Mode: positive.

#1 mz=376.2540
  Peak: 126.0561 / 0.024 (C6H8NO2+)
  Peak: 209.1275 / 0.063 (C11H17N2O2+)
  Peak: 275.1678 / 0.034
  Peak: 292.2014 / 0.157 (C16H26N3O2+ (loss of C5H8O))
  Peak: 293.1842 / 0.090 (C16H25N2O3+ (loss of C5H9N))
  Peak: 294.1894 / 0.026
  Peak: 302.1885 / 0.217 (C17H24N3O2+ (loss of C4H10O))
  Peak: 303.1882 / 0.032
  Peak: 358.2485 / 0.029 (C21H32N3O2+ (loss of H2O))
  Peak: 376.2593 / 1.000 (C21H34N3O3+ (precursor))
[M+H]+ of C21H33N3O3, probably CC(C)(C)C(=O)Nc1cc(NC(=O)C(C)(C)C)cc(NC(=O)C(C)(C)C)c1. (p = 0.74). tR 12.8 min.
Candidates for C21H33N3O3 [M+H]+, with the chance of each: 0.74 CC(C)(C)C(=O)Nc1cc(NC(=O)C(C)(C)C)cc(NC(=O)C(C)(C)C)c1; 0.26 not listed

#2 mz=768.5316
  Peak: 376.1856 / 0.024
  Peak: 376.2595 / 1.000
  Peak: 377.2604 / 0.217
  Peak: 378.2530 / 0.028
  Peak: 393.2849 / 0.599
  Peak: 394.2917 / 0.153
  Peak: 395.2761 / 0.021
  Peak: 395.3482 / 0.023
Ion formula probably C42H70N7O6+. This ion alone may not settle the call. (p = 0.50). tR 12.8 min.

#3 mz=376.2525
  Peak: 209.1280 / 0.292 (C11H17N2O2+)
  Peak: 218.1301 / 0.103
  Peak: 275.1786 / 0.128
  Peak: 292.2020 / 0.817 (C16H26N3O2+ (loss of C5H8O))
  Peak: 293.1863 / 0.619
  Peak: 294.1880 / 0.113
  Peak: 302.1855 / 1.000 (C17H24N3O2+ (loss of C4H10O))
  Peak: 303.1889 / 0.140
  Peak: 344.2388 / 0.060
  Peak: 358.2479 / 0.250 (C21H32N3O2+ (loss of H2O))
Ion formula probably C21H34N3O3+. (p = 0.63). tR 12.8 min.
Candidates for C21H33N3O3 [M+H]+, with the chance of each: 0.43 CC(C)(C)C(=O)Nc1cc(NC(=O)C(C)(C)C)cc(NC(=O)C(C)(C)C)c1; 0.04 CC(C)CC(=O)Nc1cc(NC(=O)C(C)(C)C)cc(NC(=O)C(C)(C)C)c1; 0.53 not listed

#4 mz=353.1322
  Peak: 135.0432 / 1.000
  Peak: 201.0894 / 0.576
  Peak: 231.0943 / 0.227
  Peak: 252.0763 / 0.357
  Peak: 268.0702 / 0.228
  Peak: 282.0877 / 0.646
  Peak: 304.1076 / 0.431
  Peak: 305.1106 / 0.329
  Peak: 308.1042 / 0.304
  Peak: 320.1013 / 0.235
Reads as calcium adduct ion (CaC13H29O6S+). (p = 0.60). tR 13.0 min.

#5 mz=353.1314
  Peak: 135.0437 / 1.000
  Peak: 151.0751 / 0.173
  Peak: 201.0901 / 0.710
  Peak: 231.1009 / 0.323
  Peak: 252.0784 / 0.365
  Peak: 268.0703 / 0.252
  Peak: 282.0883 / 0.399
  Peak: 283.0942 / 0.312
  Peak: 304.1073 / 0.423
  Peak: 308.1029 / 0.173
Reads as calcium adduct ion (CaC13H29O6S+). (p = 0.60). tR 13.0 min.

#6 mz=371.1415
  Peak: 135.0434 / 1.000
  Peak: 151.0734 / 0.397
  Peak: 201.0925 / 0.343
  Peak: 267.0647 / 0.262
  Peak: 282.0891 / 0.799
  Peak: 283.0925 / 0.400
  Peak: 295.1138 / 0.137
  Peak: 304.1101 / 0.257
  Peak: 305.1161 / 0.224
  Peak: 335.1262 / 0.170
Reads as calcium adduct ion (CaC16H27O7+). (p = 0.53). tR 13.0 min.

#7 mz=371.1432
  Peak: 135.0442 / 1.000 (C8H7O2+)
  Peak: 151.0747 / 0.391 (C9H11O2+)
  Peak: 189.0892 / 0.273 (C12H13O2+)
  Peak: 201.0935 / 0.372
  Peak: 203.1014 / 0.195
  Peak: 282.0910 / 0.853
  Peak: 283.0918 / 0.313
  Peak: 304.1107 / 0.369
  Peak: 305.1150 / 0.299 (C20H17O3+ (loss of CH6O3))
  Peak: 335.1273 / 0.347 (C21H19O4+ (loss of 2 H2O))
Tentatively Planinin, COc1ccc(C2OCC3C(c4ccc5c(c4)OCO5)OCC23)cc1OC (C21H22O6, [M+H]+). (p = 0.52). tR 13.1 min.
Candidates for C21H22O6 [M+H]+, with the chance of each: 0.52 Planinin, COc1ccc(C2OCC3C(c4ccc5c(c4)OCO5)OCC23)cc1OC; 0.48 not listed

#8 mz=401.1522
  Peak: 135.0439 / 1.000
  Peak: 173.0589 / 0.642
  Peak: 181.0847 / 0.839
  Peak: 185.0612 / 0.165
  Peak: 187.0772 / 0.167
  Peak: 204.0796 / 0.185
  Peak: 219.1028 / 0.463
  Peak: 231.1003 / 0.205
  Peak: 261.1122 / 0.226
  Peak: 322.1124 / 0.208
Reads as calcium adduct ion (CaC17H29O8+). (p = 0.52). tR 13.1 min.

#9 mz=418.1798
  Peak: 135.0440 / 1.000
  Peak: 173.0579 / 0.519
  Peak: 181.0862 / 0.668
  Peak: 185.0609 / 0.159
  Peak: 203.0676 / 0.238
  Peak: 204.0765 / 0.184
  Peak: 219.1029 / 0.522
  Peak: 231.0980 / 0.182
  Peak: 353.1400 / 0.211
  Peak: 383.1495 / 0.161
Reads as calcium adduct ion (CaC17H32NO8+). (p = 0.59). tR 13.1 min.

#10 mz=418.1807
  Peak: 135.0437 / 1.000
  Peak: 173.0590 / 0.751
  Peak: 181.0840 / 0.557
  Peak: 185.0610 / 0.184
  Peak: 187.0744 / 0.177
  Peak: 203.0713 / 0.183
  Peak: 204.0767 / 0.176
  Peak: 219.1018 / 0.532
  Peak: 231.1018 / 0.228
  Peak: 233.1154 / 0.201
Reads as calcium adduct ion (CaC17H32NO8+). (p = 0.59). tR 13.2 min.

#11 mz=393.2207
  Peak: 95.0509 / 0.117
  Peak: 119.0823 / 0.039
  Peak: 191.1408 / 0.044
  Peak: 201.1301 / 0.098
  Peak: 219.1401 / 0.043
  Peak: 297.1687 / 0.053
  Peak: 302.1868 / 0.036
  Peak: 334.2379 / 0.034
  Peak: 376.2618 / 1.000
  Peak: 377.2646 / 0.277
Ion formula probably C29H29O+. May be an in-source fragment. Some main peaks are unassigned, so the spectrum may be mixed. tR 13.2 min.

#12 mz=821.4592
  Peak: 113.0939 / 0.154
  Peak: 175.1495 / 0.143 (C13H19+)
  Peak: 297.1764 / 0.484
  Peak: 309.1709 / 0.157 (C17H25O5+)
  Peak: 315.1881 / 0.241
  Peak: 333.2085 / 0.307 (C20H29O4+)
  Peak: 357.2060 / 0.145 (C22H29O4+)
  Peak: 375.2173 / 1.000 (C22H31O5+)
  Peak: 376.2230 / 0.266
  Peak: 393.2257 / 0.386 (C22H33O6+)
Ion formula probably C44H69O14+. (p = 0.84). tR 13.2 min.

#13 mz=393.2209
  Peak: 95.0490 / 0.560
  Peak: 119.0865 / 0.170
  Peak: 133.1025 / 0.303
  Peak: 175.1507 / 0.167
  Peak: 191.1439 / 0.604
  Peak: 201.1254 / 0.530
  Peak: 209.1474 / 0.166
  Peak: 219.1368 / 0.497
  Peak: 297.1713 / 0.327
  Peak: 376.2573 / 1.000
Ion formula probably C29H29O+. May be an in-source fragment. Some main peaks are unassigned, so the spectrum may be mixed. tR 13.2 min.

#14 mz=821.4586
  Peak: 113.0960 / 0.297 (C7H13O+)
  Peak: 297.1723 / 0.475 (C16H25O5+)
  Peak: 309.1720 / 0.230 (C17H25O5+)
  Peak: 315.1918 / 0.297 (C20H27O3+)
  Peak: 333.2073 / 0.274 (C20H29O4+)
  Peak: 357.2056 / 0.203 (C22H29O4+)
  Peak: 375.2151 / 1.000 (C22H31O5+)
  Peak: 376.2202 / 0.298
  Peak: 393.2278 / 0.542 (C22H33O6+)
  Peak: 394.2298 / 0.157
Ion formula probably C44H69O14+. (p = 0.84). tR 13.2 min.
Candidates for C22H34O7 [2M+H]+, with the chance of each: 0.30 Forskolin, C=CC1(C)CC(=O)C2(O)C(C)(O1)C(OC(C)=O)C(O)C1C(C)(C)CCC(O)C12C; 0.11 Isoforskolin, C=CC1(C)CC(=O)C2(O)C(C)(O1)C(O)C(OC(C)=O)C1C(C)(C)CCC(O)C12C; 0.03 C=CC1(C)CC(=O)C2(O1)C(C)(O)C(OC(C)=O)C(O)C1C(C)(C)CCC(O)C12C; 0.56 not listed

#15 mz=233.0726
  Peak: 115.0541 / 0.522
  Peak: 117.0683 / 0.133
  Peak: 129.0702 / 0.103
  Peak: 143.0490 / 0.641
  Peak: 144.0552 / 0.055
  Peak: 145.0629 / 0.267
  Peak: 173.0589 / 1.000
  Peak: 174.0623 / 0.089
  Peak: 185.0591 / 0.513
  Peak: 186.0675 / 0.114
Reads as calcium adduct ion (CaC8H17O5+). (p = 0.51). tR 13.5 min.

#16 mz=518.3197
  Peak: 104.1059 / 0.747 (C5H14NO+)
  Peak: 105.1087 / 0.051
  Peak: 184.0755 / 1.000 (C12H10NO+)
  Peak: 185.0777 / 0.142
  Peak: 335.2405 / 0.059
  Peak: 500.3433 / 0.063
  Peak: 518.3232 / 0.583 (C26H49NO7P+ (precursor))
C26H49NO7P+; most likely C26H48NO7P as [M+H]+. No structure assigned. Class: Glycerophospholipids. This scan alone may not settle the call. (p = 0.84). tR 14.4 min.

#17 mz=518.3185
  Peak: 104.1055 / 0.853 (C5H14NO+)
  Peak: 184.0712 / 1.000 (C5H15NO4P+)
  Peak: 186.0616 / 0.052
  Peak: 259.1072 / 0.064 (C12H20O4P+)
  Peak: 335.2726 / 0.066
  Peak: 441.2700 / 0.049
  Peak: 500.3268 / 0.068
C26H49NO7P+; most likely C26H48NO7P as [M+H]+. No structure assigned. Class: Glycerophospholipids. This scan alone may not settle the call. (p = 0.83). tR 14.4 min.

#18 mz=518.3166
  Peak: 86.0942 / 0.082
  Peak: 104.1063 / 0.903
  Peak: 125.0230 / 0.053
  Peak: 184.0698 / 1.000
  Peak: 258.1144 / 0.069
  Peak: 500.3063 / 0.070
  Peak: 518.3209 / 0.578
Composition C26H49NO7P+; not identified further. tR 14.4 min.

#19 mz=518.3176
  Peak: 86.0924 / 0.099
  Peak: 104.1054 / 0.859 (C5H14NO+)
  Peak: 184.0739 / 1.000
  Peak: 185.0755 / 0.123
  Peak: 500.3167 / 0.060 (C26H47NO6P+ (loss of H2O))
  Peak: 501.3124 / 0.046
  Peak: 518.3212 / 0.575 (C26H49NO7P+ (precursor))
C26H49NO7P+; most likely C26H48NO7P as [M+H]+. No structure assigned. Class: Glycerophospholipids. (p = 0.90). tR 14.4 min.

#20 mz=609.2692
  Peak: 203.0810 / 0.050
  Peak: 303.2159 / 0.052 (C16H31O5+)
  Peak: 355.1315 / 0.055 (C22H20NaO3+)
  Peak: 591.2588 / 0.073 (C32H40NaO9+ (loss of H2O))
  Peak: 607.2418 / 0.081
  Peak: 609.2716 / 1.000 (C32H42NaO10+ (precursor))
Ion formula probably C32H42NaO10+. This scan alone may not settle the call. (p = 0.73). tR 20.1 min.

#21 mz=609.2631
  Peak: 485.2809 / 0.033
  Peak: 521.2874 / 0.031
  Peak: 531.2514 / 0.046
  Peak: 591.2609 / 0.140 (C32H40NaO9+ (loss of H2O))
  Peak: 593.2959 / 0.043
  Peak: 609.2675 / 1.000 (C32H42NaO10+ (precursor))
Ion formula probably C32H42NaO10+. This scan alone may not settle the call. (p = 0.74). tR 20.6 min.

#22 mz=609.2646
  Peak: 447.1895 / 0.019
  Peak: 476.3537 / 0.017
  Peak: 531.2567 / 0.032
  Peak: 559.2465 / 0.023 (C28H40NaO10+ (loss of C4H2))
  Peak: 559.3869 / 0.019
  Peak: 591.2614 / 0.163 (C32H40NaO9+ (loss of H2O))
  Peak: 592.2748 / 0.074
  Peak: 609.2733 / 1.000 (C32H42NaO10+ (precursor))
Ion formula probably C32H42NaO10+. This scan alone may not settle the call. (p = 0.77). tR 20.6 min.

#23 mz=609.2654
  Peak: 413.3832 / 0.016
  Peak: 531.3028 / 0.018
  Peak: 532.2468 / 0.019
  Peak: 549.2355 / 0.015
  Peak: 559.2401 / 0.021
  Peak: 578.2634 / 0.016
  Peak: 591.2532 / 0.124 (C32H40NaO9+ (loss of H2O))
  Peak: 592.2578 / 0.050
  Peak: 592.3211 / 0.034
  Peak: 609.2684 / 1.000 (C32H42NaO10+ (precursor))
Ion formula probably C32H42NaO10+. This scan alone may not settle the call. (p = 0.75). tR 20.6 min.

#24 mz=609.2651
  Peak: 531.2238 / 0.012
  Peak: 533.3278 / 0.011
  Peak: 550.2477 / 0.011
  Peak: 551.2854 / 0.010
  Peak: 559.2455 / 0.017 (C28H40NaO10+ (loss of C4H2))
  Peak: 560.2412 / 0.015
  Peak: 591.2521 / 0.129 (C32H40NaO9+ (loss of H2O))
  Peak: 592.2599 / 0.048
  Peak: 607.4590 / 0.010
  Peak: 609.2720 / 1.000 (C32H42NaO10+ (precursor))
Ion formula probably C32H42NaO10+. This scan alone may not settle the call. (p = 0.77). tR 20.7 min.

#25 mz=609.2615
  Peak: 149.0499 / 0.012
  Peak: 503.2308 / 0.010 (C27H35O9+)
  Peak: 531.2242 / 0.018
  Peak: 549.2225 / 0.010
  Peak: 550.3336 / 0.008
  Peak: 560.2315 / 0.009
  Peak: 591.2580 / 0.118 (C32H40NaO9+ (loss of H2O))
  Peak: 592.2665 / 0.049
  Peak: 593.2524 / 0.020
  Peak: 609.2680 / 1.000 (C32H42NaO10+ (precursor))
Ion formula probably C32H42NaO10+. This scan alone may not settle the call. (p = 0.75). tR 20.7 min.

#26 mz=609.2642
  Peak: 531.2375 / 0.023
  Peak: 532.2366 / 0.009
  Peak: 532.3447 / 0.010
  Peak: 549.2972 / 0.017
  Peak: 550.2990 / 0.012
  Peak: 559.2348 / 0.014
  Peak: 591.2578 / 0.157 (C32H40NaO9+ (loss of H2O))
  Peak: 592.2678 / 0.052
  Peak: 593.2637 / 0.017
  Peak: 609.2704 / 1.000 (C32H42NaO10+ (precursor))
Ion formula probably C32H42NaO10+. This scan alone may not settle the call. (p = 0.74). tR 20.7 min.

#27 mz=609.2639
  Peak: 531.2371 / 0.027
  Peak: 532.2474 / 0.014
  Peak: 541.2321 / 0.015
  Peak: 559.2491 / 0.019
  Peak: 577.2484 / 0.013
  Peak: 591.2549 / 0.125 (C32H40NaO9+ (loss of H2O))
  Peak: 592.2609 / 0.059
  Peak: 593.2832 / 0.016
  Peak: 593.3455 / 0.021
  Peak: 609.2695 / 1.000
Ion formula probably C32H42NaO10+. This scan alone may not settle the call. (p = 0.73). tR 20.7 min.

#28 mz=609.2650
  Peak: 491.5924 / 0.009
  Peak: 522.2802 / 0.012
  Peak: 531.2313 / 0.034
  Peak: 547.6197 / 0.010
  Peak: 559.2319 / 0.014
  Peak: 591.2605 / 0.125 (C32H40NaO9+ (loss of H2O))
  Peak: 591.3389 / 0.040
  Peak: 592.2501 / 0.064
  Peak: 593.2618 / 0.009
  Peak: 609.2712 / 1.000 (C32H42NaO10+ (precursor))
Ion formula probably C32H42NaO10+. This scan alone may not settle the call. (p = 0.78). tR 20.7 min.

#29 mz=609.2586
  Peak: 531.2349 / 0.108
  Peak: 532.2455 / 0.068
  Peak: 548.2398 / 0.063
  Peak: 550.2609 / 0.107
  Peak: 559.2319 / 0.124
  Peak: 560.2418 / 0.058
  Peak: 591.2559 / 1.000 (C32H40NaO9+ (loss of H2O))
  Peak: 591.4343 / 0.068
  Peak: 592.2615 / 0.384
  Peak: 592.3598 / 0.076
Ion formula probably C32H42NaO10+. This scan alone may not settle the call. (p = 0.56). tR 20.7 min.

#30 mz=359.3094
  Peak: 67.0543 / 0.225 (C5H7+)
  Peak: 69.0697 / 0.218 (C5H9+)
  Peak: 71.0852 / 0.835 (C5H11+)
  Peak: 81.0691 / 0.318 (C6H9+)
  Peak: 83.0856 / 0.263 (C6H11+)
  Peak: 85.1014 / 0.891 (C6H13+)
  Peak: 95.0858 / 1.000 (C7H11+)
  Peak: 97.1010 / 0.250 (C7H13+)
  Peak: 109.1005 / 0.399 (C8H13+)
  Peak: 341.3032 / 0.190 (C21H41O3+ (loss of H2O))
Probably MG 18:0, C21H42O4, as [M+H]+. (p = 0.71). tR 22.0 min.

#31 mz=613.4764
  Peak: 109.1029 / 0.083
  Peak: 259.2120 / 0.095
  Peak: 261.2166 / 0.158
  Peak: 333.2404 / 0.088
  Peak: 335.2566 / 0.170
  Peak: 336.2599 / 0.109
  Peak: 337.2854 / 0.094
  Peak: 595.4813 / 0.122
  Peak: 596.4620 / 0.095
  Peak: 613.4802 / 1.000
Ion formula probably C39H65O5+. This scan alone may not settle the call. tR 23.5 min.

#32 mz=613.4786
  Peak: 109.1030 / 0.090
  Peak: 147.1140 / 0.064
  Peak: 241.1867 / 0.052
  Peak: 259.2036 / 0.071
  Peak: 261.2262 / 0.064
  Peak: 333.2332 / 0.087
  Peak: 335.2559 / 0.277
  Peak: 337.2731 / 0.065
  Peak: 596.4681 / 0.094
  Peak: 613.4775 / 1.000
Ion formula probably C39H65O5+. This scan alone may not settle the call. tR 23.5 min.

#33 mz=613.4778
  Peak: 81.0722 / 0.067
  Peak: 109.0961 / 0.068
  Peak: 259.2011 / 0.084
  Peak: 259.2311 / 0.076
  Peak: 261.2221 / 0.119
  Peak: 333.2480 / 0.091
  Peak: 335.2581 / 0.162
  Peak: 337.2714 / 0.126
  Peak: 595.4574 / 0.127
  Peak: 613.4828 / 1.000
Ion formula probably C39H65O5+. tR 23.5 min.

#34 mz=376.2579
  Peak: 275.1918 / 0.067
  Peak: 292.1959 / 0.147
  Peak: 293.1906 / 0.105
  Peak: 302.1866 / 0.185 (C17H24N3O2+ (loss of C4H10O))
  Peak: 374.2486 / 0.053
  Peak: 376.2595 / 1.000 (C21H34N3O3+ (precursor))
Tentatively CC(C)(C)C(=O)Nc1cc(NC(=O)C(C)(C)C)cc(NC(=O)C(C)(C)C)c1 (C21H33N3O3, [M+H]+). This scan alone may not settle the call. (p = 0.66). tR 24.3 min.
Candidates for C21H33N3O3 [M+H]+, with the chance of each: 0.66 CC(C)(C)C(=O)Nc1cc(NC(=O)C(C)(C)C)cc(NC(=O)C(C)(C)C)c1; 0.34 not listed

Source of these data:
Organism or sample type: Eremophila ternifolia
Acquired on: micrOTOF-Q II
Material: leaf extract
Phylogenetic clade: h3
Setting: eremean
Data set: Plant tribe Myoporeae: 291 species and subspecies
